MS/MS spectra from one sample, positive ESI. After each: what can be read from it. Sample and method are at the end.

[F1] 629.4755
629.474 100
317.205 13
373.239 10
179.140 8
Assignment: Tentative composition C37H66NaO6+. Eluted at 10.0 min.
Fragment ions: 629.474 = C37H66NaO6+ (precursor); 317.205 = C18H30NaO3+; 179.140 = C10H20NaO+

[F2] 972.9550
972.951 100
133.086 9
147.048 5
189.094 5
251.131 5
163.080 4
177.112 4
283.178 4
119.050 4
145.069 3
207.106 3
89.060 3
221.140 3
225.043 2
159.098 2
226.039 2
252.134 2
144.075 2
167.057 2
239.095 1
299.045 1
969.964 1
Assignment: Fragments with one fitting formula: 144.075 C5H10N3O2+, 89.060 C4H9O2+. Possible markers: 89.060 (polyethylene glycol unit). No formula scored well. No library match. Eluted at 10.2 min.

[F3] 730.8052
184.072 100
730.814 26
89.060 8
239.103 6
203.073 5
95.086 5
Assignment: Fragments with one fitting formula: 95.086 C7H11+, 89.060 C4H9O2+. No formula scored well. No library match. Eluted at 10.3 min.

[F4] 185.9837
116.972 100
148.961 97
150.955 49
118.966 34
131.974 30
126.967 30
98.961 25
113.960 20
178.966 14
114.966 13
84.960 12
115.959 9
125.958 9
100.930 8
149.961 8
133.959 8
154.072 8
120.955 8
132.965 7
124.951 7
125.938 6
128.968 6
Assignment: Likely inorganic or metal-containing ion. Estimated probability 0.80. Eluted at 12.5 min.

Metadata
Source: Homo sapiens
Instrument: maXis
Material: plasma
Title: S aureus infection biomarkers
Accession: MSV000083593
